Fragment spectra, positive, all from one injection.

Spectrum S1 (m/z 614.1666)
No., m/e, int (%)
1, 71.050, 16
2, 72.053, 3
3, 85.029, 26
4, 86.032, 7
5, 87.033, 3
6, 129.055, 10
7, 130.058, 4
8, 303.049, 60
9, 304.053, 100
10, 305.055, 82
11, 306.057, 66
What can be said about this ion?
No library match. No confident formula. Low-mass fragments fit 129.055 C6H9O3+, 85.029 C4H5O2+, 71.050 C4H7O+. Retention 4.4 min.

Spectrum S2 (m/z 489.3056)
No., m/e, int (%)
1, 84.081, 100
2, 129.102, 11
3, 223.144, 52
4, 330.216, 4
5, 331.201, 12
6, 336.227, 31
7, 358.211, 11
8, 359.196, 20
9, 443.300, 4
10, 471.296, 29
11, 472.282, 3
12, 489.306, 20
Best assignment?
Ion C26H41N4O5+, likely [M+H]+ of C26H40N4O5; structure open. Class: Carboxylic acids and derivatives. Retention 4.4 min.
Candidates for C26H40N4O5 [M+H]+, with the chance of each: CC(C)CC1NC(=O)C(NC(=O)C2CCCN2C)C(C(C)C)Oc2ccc(cc2)C(O)CNC1=O (in silico): 9% | CCC(C)C1NC(=O)C(NC(=O)C(N)C(C)(O)CC)C(C(C)C)Oc2ccc(cc2)C=CNC1=O (in silico): 3% | not listed: 88%
Peak formulas, by exact mass: m/z 84.081 C5H10N+ | m/z 129.102 C6H13N2O+ | m/z 223.144 C12H19N2O2+ | m/z 330.216 C19H28N3O2+ | m/z 331.201 C19H27N2O3+ | m/z 336.227 C18H30N3O3+ | m/z 358.211 C20H28N3O3+ | m/z 359.196 C20H27N2O4+ | m/z 443.300 C25H39N4O3+ (loss of CH2O2) | m/z 471.296 C26H39N4O4+ (loss of H2O) | m/z 489.306 precursor

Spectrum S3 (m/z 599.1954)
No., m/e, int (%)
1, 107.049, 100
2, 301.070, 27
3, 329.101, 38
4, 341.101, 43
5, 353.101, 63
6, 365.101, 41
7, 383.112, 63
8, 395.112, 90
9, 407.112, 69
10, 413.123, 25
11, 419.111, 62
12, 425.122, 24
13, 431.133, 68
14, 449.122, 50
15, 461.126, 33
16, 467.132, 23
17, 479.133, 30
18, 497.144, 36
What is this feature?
[M+H]+ of C27H34O15; best candidate, uncertain: Phloretin + C-Hex, C-Hex, O=C(CCc1ccc(O)cc1)c1c(O)c(C2OC(CO)C(O)C(O)C2O)c(O)c(C2OC(CO)C(O)C(O)C2O)c1O. Retention 4.4 min.
Candidates for C27H34O15 [M+H]+, with the chance of each: Phloretin + C-Hex, C-Hex, O=C(CCc1ccc(O)cc1)c1c(O)c(C2OC(CO)C(O)C(O)C2O)c(O)c(C2OC(CO)C(O)C(O)C2O)c1O: 52% | O=C(CCc1cc(C2OC(CO)C(O)C(O)C2O)c(O)c(C2OC(CO)C(O)C(O)C2O)c1)c1c(O)cc(O)cc1O: 3% | not listed: 45%
Peak formulas, by exact mass: m/z 107.049 C7H7O+ | m/z 301.070 C16H13O6+ | m/z 329.101 C18H17O6+ | m/z 341.101 C19H17O6+ | m/z 419.111 C24H19O7+ | m/z 431.133 C22H23O9+ | m/z 449.122 C25H21O8+ | m/z 461.126 C19H25O13+ | m/z 467.132 C25H23O9+ | m/z 479.133 C26H23O9+ | m/z 497.144 C26H25O10+

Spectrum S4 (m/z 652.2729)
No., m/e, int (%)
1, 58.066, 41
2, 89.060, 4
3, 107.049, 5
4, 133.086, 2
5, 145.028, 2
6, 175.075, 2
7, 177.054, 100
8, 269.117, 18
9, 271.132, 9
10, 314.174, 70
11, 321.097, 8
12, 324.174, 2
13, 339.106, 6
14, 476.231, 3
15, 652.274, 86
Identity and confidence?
Best ion formula, uncertain: C33H43NNaO11+. This ion alone may not settle the call. Retention 4.4 min.
Peak formulas, by exact mass: m/z 58.066 C3H8N+ | m/z 107.049 C7H7O+ | m/z 177.054 C10H9O3+ | m/z 269.117 C17H17O3+ | m/z 271.132 C17H19O3+ | m/z 314.174 C19H24NO3+ | m/z 321.097 C16H17O7+ | m/z 652.274 precursor

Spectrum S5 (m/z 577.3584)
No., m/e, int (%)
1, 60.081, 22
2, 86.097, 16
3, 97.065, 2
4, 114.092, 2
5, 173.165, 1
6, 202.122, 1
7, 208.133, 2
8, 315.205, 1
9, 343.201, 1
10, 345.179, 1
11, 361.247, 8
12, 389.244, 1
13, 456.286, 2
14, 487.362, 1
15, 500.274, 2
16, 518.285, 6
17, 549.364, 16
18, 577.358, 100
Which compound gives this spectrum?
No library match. No confident formula. Neutral losses: CO to 549.364, C3H9N to 518.285. Low-mass fragments fit 114.092 C6H12NO+, 97.065 C6H9O+, 86.097 C5H12N+, 60.081 C3H10N+. Often a marker: 86.097 (leucine or isoleucine immonium); isomers are possible. Retention 4.4 min.

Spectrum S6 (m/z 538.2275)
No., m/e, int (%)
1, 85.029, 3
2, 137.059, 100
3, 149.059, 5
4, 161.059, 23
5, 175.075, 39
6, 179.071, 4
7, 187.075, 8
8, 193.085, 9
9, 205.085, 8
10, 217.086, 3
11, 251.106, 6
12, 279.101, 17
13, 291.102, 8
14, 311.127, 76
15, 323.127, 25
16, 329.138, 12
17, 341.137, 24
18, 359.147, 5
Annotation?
Tentatively COc1cc(C2Oc3c(OC)cc(C=CCO)cc3C2COC2OC(CO)C(O)C(O)C2O)ccc1O or a related isomer (C26H32O11, [M+NH4]+). Class: 2-arylbenzofuran flavonoids. Retention 4.4 min.
Candidates for C26H32O11 [M+NH4]+, with the chance of each: Dehydrodiconiferyl alcohol 4-O-beta-D-glucopyranoside, COc1cc(C2Oc3c(OC)cc(C=CCO)cc3C2CO)ccc1OC1OC(CO)C(O)C(O)C1O: 30% | COc1cc(C2Oc3c(OC)cc(C=CCO)cc3C2COC2OC(CO)C(O)C(O)C2O)ccc1O: 5% | COc1cc(C2Oc3c(OC)cc(C=CCOC4OC(CO)C(O)C(O)C4O)cc3C2CO)ccc1O: 5% | not listed: 60%
Peak formulas, by exact mass: m/z 137.059 C8H9O2+ | m/z 149.059 C9H9O2+ | m/z 161.059 C10H9O2+ | m/z 175.075 C11H11O2+ | m/z 187.075 C12H11O2+ | m/z 193.085 C11H13O3+ | m/z 205.085 C12H13O3+ | m/z 251.106 C17H15O2+ | m/z 279.101 C18H15O3+ | m/z 291.102 C19H15O3+ | m/z 311.127 C19H19O4+ | m/z 329.138 C19H21O5+ | m/z 341.137 C20H21O5+ | m/z 359.147 C20H23O6+

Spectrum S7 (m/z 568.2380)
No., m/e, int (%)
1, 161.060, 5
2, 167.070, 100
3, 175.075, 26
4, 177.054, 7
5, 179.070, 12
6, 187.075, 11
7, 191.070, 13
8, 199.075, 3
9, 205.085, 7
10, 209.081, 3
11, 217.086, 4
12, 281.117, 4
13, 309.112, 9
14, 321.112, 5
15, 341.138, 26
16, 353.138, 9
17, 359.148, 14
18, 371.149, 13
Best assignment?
Tentatively Scorzonoside, COc1cc(C2Oc3c(OC)cc(C=CCO)cc3C2CO)cc(OC)c1OC1OC(CO)C(O)C(O)C1O or a related isomer (C27H34O12, [M+NH4]+). Class: 2-arylbenzofuran flavonoids. Retention 4.4 min.
Candidates for C27H34O12 [M+NH4]+, with the chance of each: Scorzonoside, COc1cc(C2Oc3c(OC)cc(C=CCO)cc3C2CO)cc(OC)c1OC1OC(CO)C(O)C(O)C1O: 13% | COc1cc(C2Oc3c(OC)cc(C=CCO)cc3C2COC2OC(CO)C(O)C(O)C2O)cc(OC)c1O: 4% | not listed: 83%
Peak formulas, by exact mass: m/z 161.060 C10H9O2+ | m/z 167.070 C9H11O3+ | m/z 175.075 C11H11O2+ | m/z 177.054 C10H9O3+ | m/z 179.070 C10H11O3+ | m/z 187.075 C12H11O2+ | m/z 191.070 C11H11O3+ | m/z 205.085 C12H13O3+ | m/z 217.086 C13H13O3+ | m/z 309.112 C19H17O4+ | m/z 341.138 C20H21O5+ | m/z 359.148 C20H23O6+ | m/z 371.149 C21H23O6+

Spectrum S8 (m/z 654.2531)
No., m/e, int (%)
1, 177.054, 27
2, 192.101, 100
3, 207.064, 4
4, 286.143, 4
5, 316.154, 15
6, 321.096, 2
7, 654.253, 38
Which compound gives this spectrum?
Best ion formula, uncertain: C34H40NO12+. This scan alone may not settle the call. Retention 4.4 min.
Peak formulas, by exact mass: m/z 177.054 C10H9O3+ | m/z 192.101 C11H14NO2+ | m/z 207.064 C11H11O4+ | m/z 286.143 C17H20NO3+ | m/z 316.154 C18H22NO4+ | m/z 654.253 precursor

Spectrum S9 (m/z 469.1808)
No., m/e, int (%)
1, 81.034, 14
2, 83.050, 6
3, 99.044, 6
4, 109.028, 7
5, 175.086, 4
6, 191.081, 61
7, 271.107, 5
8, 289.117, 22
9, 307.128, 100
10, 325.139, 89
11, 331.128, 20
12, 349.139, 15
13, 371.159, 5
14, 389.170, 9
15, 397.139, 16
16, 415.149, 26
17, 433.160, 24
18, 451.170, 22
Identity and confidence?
Best ion formula, uncertain: C21H29N2O10+. Retention 4.4 min.
Peak formulas, by exact mass: m/z 81.034 C5H5O+ | m/z 83.050 C5H7O+ | m/z 99.044 C5H7O2+ | m/z 109.028 C6H5O2+ | m/z 175.086 C10H11N2O+ | m/z 191.081 C10H11N2O2+ | m/z 271.107 C15H15N2O3+ | m/z 289.117 C15H17N2O4+ | m/z 307.128 C15H19N2O5+ | m/z 325.139 C15H21N2O6+ | m/z 331.128 C17H19N2O5+ | m/z 349.139 C17H21N2O6+ | m/z 371.159 C20H23N2O5+ (loss of CH6O5) | m/z 389.170 C20H25N2O6+ (loss of CH4O4) | m/z 397.139 C21H21N2O6+ (loss of H8O4) | m/z 415.149 C21H23N2O7+ (loss of 3 H2O) | m/z 433.160 C21H25N2O8+ (loss of 2 H2O) | m/z 451.170 C21H27N2O9+ (loss of H2O)

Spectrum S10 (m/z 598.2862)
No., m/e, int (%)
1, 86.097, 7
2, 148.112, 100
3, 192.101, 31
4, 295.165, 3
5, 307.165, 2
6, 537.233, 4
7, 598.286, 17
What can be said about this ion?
Best ion formula, uncertain: C29H44NO12+. This ion alone may not settle the call. Retention 4.5 min.
Peak formulas, by exact mass: m/z 192.101 C11H14NO2+ | m/z 537.233 C27H37O11+ (loss of C2H7NO) | m/z 598.286 precursor

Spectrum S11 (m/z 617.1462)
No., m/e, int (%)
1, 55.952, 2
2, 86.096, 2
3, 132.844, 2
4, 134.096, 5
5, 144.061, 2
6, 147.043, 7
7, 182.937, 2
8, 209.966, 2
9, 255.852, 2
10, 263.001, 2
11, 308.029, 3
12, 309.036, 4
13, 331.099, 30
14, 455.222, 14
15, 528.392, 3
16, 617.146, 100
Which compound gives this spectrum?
Ion C27H30NaO15+, likely [M+Na]+ of C27H30O15; structure open. This scan alone may not settle the call. Retention 4.6 min.
Candidates for C27H30O15 [M+Na]+, with the chance of each: kaempferol-3-O-rutinoside, CC1OC(OCC2OC(Oc3c(-c4ccc(O)cc4)oc4cc(O)cc(O)c4c3=O)C(O)C(O)C2O)C(O)C(O)C1O: 30% | Kaempferol-7-O-neohesperidoside, CC1OC(OC2C(Oc3cc(O)c4c(=O)c(O)c(-c5ccc(O)cc5)oc4c3)OC(CO)C(O)C2O)C(O)C(O)C1O: 23% | Multiflorin B, CC1OC(Oc2c(-c3ccc(O)cc3)oc3cc(O)cc(O)c3c2=O)C(O)C(O)C1OC1OC(CO)C(O)C(O)C1O: 6% | CC1OC(OCC2OC(Oc3cc(O)cc4oc(-c5ccc(O)cc5)c(O)c(=O)c34)C(O)C(O)C2O)C(O)C(O)C1O: 4% | not listed: 37%
Peak formulas, by exact mass: m/z 147.043 C9H7O2+ | m/z 263.001 C6H8NaO10+ | m/z 309.036 C15H10NaO6+ | m/z 331.099 C12H20NaO9+ | m/z 617.146 precursor

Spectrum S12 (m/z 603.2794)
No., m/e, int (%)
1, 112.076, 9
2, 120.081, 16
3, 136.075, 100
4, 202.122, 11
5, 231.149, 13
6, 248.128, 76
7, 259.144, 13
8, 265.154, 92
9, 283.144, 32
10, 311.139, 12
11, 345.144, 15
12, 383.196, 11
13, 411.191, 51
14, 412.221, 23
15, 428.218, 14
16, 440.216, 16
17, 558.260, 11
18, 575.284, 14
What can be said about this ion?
Ion C33H39N4O7+, likely [M+H]+ of C33H38N4O7; structure open. This scan alone may not settle the call. Retention 4.6 min.
Peak formulas, by exact mass: m/z 112.076 C6H10NO+ | m/z 120.081 C8H10N+ | m/z 136.075 C8H10NO+ | m/z 202.122 C13H16NO+ | m/z 231.149 C14H19N2O+ | m/z 248.128 C14H18NO3+ | m/z 259.144 C15H19N2O2+ | m/z 265.154 C14H21N2O3+ | m/z 283.144 C17H19N2O2+ | m/z 311.139 C18H19N2O3+ | m/z 345.144 C18H21N2O5+ | m/z 383.196 C22H27N2O4+ | m/z 411.191 C23H27N2O5+ | m/z 428.218 C23H30N3O5+ | m/z 440.216 C24H30N3O5+ | m/z 558.260 C32H36N3O6+ (loss of CH3NO) | m/z 575.284 C32H39N4O6+ (loss of CO)

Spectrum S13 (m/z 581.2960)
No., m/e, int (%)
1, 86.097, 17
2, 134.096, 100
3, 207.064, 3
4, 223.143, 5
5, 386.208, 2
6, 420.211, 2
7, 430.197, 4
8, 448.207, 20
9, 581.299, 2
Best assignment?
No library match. No confident formula. Low-mass fragments fit 134.096 C9H12N+, 86.097 C5H12N+. Often a marker: 86.097 (leucine or isoleucine immonium); isomers are possible. Retention 4.6 min.

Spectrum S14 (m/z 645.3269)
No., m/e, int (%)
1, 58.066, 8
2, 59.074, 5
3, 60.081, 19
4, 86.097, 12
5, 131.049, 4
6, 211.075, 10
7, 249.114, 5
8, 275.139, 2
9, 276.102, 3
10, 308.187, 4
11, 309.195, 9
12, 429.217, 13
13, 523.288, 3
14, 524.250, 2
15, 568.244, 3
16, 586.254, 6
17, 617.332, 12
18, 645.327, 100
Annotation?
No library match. No confident formula. Neutral losses: CO to 617.332, C3H9N to 586.254. Low-mass fragments fit 86.097 C5H12N+, 60.081 C3H10N+, 58.066 C3H8N+. Often a marker: 86.097 (leucine or isoleucine immonium); isomers are possible. Retention 4.7 min.

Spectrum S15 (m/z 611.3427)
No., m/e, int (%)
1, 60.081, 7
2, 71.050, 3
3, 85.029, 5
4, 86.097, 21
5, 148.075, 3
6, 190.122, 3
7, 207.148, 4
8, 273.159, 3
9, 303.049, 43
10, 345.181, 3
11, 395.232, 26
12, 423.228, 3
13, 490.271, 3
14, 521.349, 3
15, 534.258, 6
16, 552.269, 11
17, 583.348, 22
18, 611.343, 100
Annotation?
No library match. No confident formula. Neutral losses: CO to 583.348, C3H9N to 552.269. Low-mass fragments fit 86.097 C5H12N+, 85.029 C4H5O2+, 71.050 C4H7O+, 60.081 C3H10N+. Often a marker: 86.097 (leucine or isoleucine immonium); isomers are possible. Retention 4.7 min.

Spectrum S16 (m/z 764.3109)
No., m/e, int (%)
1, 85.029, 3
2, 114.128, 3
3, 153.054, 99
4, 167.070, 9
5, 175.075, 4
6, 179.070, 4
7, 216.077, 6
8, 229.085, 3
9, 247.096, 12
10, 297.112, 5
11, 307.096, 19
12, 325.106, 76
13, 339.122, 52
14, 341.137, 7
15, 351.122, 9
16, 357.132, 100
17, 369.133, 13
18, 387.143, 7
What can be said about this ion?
Tentatively COc1cc(C(O)C(CO)Oc2c(OC)cc(C3Oc4c(OC)cc(C=CCO)cc4C3COC3OC(CO)C(O)C(O)C3O)cc2OC)ccc1O or a related isomer (C37H46O16, [M+NH4]+). Class: 2-arylbenzofuran flavonoids. Retention 4.7 min.
Candidates for C37H46O16 [M+NH4]+, with the chance of each: COc1cc(C(O)C(CO)Oc2c(OC)cc(C3Oc4c(OC)cc(C=CCO)cc4C3COC3OC(CO)C(O)C(O)C3O)cc2OC)ccc1O: 13% | COc1cc(C(O)C(CO)Oc2c(OC)cc(C3Oc4c(OC)cc(C=CCO)cc4C3CO)cc2OC)ccc1OC1OC(CO)C(O)C(O)C1O (in silico): 3% | not listed: 84%
Peak formulas, by exact mass: m/z 153.054 C8H9O3+ | m/z 167.070 C9H11O3+ | m/z 175.075 C11H11O2+ | m/z 179.070 C10H11O3+ | m/z 247.096 C14H15O4+ | m/z 297.112 C18H17O4+ | m/z 307.096 C19H15O4+ | m/z 325.106 C19H17O5+ | m/z 339.122 C20H19O5+ | m/z 341.137 C20H21O5+ | m/z 351.122 C21H19O5+ | m/z 357.132 C20H21O6+ | m/z 369.133 C21H21O6+ | m/z 387.143 C21H23O7+

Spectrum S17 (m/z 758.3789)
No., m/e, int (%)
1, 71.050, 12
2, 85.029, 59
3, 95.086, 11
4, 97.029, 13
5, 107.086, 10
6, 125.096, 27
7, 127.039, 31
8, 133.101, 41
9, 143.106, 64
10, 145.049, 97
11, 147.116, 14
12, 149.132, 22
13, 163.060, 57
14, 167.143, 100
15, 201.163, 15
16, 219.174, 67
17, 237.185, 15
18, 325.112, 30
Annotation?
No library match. No confident formula. Low-mass fragments fit 149.132 C11H17+, 147.116 C11H15+, 133.101 C10H13+, 107.086 C8H11+, 97.029 C5H5O2+, 95.086 C7H11+, 85.029 C4H5O2+, 71.050 C4H7O+. Retention 4.7 min.

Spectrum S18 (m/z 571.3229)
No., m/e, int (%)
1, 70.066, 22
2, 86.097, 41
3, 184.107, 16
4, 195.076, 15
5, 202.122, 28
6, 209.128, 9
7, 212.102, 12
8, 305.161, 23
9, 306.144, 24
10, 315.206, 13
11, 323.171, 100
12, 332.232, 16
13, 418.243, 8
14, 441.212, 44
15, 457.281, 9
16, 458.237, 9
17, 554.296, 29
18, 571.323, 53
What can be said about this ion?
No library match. No confident formula. Neutral losses: NH3 to 554.296. Low-mass fragments fit 86.097 C5H12N+, 70.066 C4H8N+. Often a marker: 86.097 (leucine or isoleucine immonium), 70.066 (proline immonium); isomers are possible. Retention 4.8 min.

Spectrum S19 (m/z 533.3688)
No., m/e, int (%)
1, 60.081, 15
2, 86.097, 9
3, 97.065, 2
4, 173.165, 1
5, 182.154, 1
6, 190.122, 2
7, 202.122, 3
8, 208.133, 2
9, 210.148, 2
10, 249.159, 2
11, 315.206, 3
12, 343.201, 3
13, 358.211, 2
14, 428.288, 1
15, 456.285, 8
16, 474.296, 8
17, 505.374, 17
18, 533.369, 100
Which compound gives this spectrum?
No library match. Formula candidates: C29H49N4O5+ (score 0.09, explains 97%). Neutral losses: CO to 505.374, C3H9N to 474.296. Low-mass fragments fit 97.065 C6H9O+, 86.097 C5H12N+, 60.081 C3H10N+. Often a marker: 86.097 (leucine or isoleucine immonium); isomers are possible. Retention 4.8 min.

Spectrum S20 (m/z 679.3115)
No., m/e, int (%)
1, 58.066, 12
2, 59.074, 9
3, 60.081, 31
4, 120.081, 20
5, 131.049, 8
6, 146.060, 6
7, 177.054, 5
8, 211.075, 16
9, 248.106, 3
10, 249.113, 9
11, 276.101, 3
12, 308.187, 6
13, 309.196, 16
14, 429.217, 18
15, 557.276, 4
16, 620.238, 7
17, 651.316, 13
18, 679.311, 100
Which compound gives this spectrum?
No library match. No confident formula. Neutral losses: CO to 651.316, C3H9N to 620.238. Low-mass fragments fit 120.081 C8H10N+, 60.081 C3H10N+, 58.066 C3H8N+. Often a marker: 120.081 (phenylalanine immonium); isomers are possible. Retention 4.8 min.

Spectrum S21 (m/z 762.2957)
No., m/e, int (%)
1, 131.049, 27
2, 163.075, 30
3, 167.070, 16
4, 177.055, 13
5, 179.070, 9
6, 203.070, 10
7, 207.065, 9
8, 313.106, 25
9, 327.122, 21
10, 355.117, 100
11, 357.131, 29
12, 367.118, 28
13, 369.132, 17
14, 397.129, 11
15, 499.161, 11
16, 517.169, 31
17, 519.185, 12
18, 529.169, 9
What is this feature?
Best ion formula, uncertain: C37H48NO16+. Retention 4.8 min.
Peak formulas, by exact mass: m/z 131.049 C9H7O+ | m/z 163.075 C10H11O2+ | m/z 167.070 C9H11O3+ | m/z 177.055 C10H9O3+ | m/z 179.070 C10H11O3+ | m/z 203.070 C12H11O3+ | m/z 207.065 C11H11O4+ | m/z 313.106 C18H17O5+ | m/z 327.122 C19H19O5+ | m/z 355.117 C20H19O6+ | m/z 357.131 C20H21O6+ | m/z 367.118 C21H19O6+ | m/z 369.132 C21H21O6+ | m/z 397.129 C22H21O7+ | m/z 499.161 C26H27O10+ | m/z 517.169 C26H29O11+ | m/z 519.185 C26H31O11+ | m/z 529.169 C27H29O11+

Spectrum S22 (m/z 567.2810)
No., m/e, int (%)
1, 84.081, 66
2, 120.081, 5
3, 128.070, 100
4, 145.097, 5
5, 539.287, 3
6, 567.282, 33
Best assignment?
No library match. No confident formula. Low-mass fragments fit 145.097 C6H13N2O2+, 128.070 C6H10NO2+, 84.081 C5H10N+. Often a marker: 84.081 (lysine or pipecolate immonium); isomers are possible. Retention 4.8 min.

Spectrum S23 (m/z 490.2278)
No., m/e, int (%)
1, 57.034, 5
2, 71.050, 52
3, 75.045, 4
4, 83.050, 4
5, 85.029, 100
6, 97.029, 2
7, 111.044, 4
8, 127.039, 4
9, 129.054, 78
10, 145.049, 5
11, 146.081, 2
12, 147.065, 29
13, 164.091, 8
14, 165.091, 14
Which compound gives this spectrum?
Tentatively Eugenol rutinoside, C=CCc1ccc(OC2OC(COC3OC(C)C(O)C(O)C3O)C(O)C(O)C2O)c(OC)c1 or a related isomer (C22H32O11, [M+NH4]+). Retention 4.8 min.
Candidates for C22H32O11 [M+NH4]+, with the chance of each: Eugenol rutinoside, C=CCc1ccc(OC2OC(COC3OC(C)C(O)C(O)C3O)C(O)C(O)C2O)c(OC)c1: 35% | not listed: 65%
Peak formulas, by exact mass: m/z 57.034 C3H5O+ | m/z 71.050 C4H7O+ | m/z 75.045 C3H7O2+ | m/z 83.050 C5H7O+ | m/z 85.029 C4H5O2+ | m/z 111.044 C6H7O2+ | m/z 129.054 C6H9O3+ | m/z 145.049 C6H9O4+ | m/z 147.065 C6H11O4+ | m/z 164.091 C6H14NO4+ | m/z 165.091 C10H13O2+

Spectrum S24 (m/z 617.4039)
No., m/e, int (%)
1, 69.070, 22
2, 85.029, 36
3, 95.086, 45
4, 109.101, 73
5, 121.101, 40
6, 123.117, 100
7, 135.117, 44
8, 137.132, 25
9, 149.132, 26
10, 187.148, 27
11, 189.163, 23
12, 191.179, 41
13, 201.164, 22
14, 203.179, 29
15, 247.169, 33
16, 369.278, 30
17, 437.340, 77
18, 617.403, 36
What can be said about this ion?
Ion C36H57O8+, likely [M+H]+ of C36H56O8; structure open. Retention 4.8 min.
Candidates for C36H56O8 [M+H]+, with the chance of each: CC(C)=CC1C=C(C2CCC3(C)C2CCC2C4(C)CCC(OC5OC(CO)C(O)C(O)C5O)C(C)(C)C4CCC23C)C(=O)O1: 10% | not listed: 90%
Peak formulas, by exact mass: m/z 69.070 C5H9+ | m/z 85.029 C4H5O2+ | m/z 95.086 C7H11+ | m/z 109.101 C8H13+ | m/z 121.101 C9H13+ | m/z 123.117 C9H15+ | m/z 135.117 C10H15+ | m/z 137.132 C10H17+ | m/z 149.132 C11H17+ | m/z 187.148 C14H19+ | m/z 189.163 C14H21+ | m/z 191.179 C14H23+ | m/z 201.164 C15H21+ | m/z 203.179 C15H23+ | m/z 247.169 C16H23O2+ | m/z 369.278 C25H37O2+ | m/z 437.340 C30H45O2+ | m/z 617.403 precursor

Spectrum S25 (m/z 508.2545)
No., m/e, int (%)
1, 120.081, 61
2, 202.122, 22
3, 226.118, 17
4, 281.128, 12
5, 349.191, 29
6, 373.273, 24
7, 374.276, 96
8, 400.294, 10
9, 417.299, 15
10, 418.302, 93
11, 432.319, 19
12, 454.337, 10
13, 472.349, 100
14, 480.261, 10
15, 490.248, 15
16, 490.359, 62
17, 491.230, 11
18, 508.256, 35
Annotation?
Best ion formula, uncertain: C27H34N5O5+. Much of the strong signal is not assigned to this ion. Retention 4.8 min.

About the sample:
Species: Ceanothus americanus
Acquired on: Orbitrap Fusion
Study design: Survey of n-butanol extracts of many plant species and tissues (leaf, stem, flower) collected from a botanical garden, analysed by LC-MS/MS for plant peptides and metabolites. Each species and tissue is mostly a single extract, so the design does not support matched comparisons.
Material: flower
Setting: botanical garden, adult live plants
Project: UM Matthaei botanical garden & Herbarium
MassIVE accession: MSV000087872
